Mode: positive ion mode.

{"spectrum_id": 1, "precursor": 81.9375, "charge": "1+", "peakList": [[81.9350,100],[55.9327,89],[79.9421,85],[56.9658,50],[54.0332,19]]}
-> Likely inorganic or metal-containing ion. (p = 0.65). Retention time: 105.9 min.

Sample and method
Organism or sample type: Homo sapiens
Mass spectrometer: 6545 Q-TOF LC/MS
Project: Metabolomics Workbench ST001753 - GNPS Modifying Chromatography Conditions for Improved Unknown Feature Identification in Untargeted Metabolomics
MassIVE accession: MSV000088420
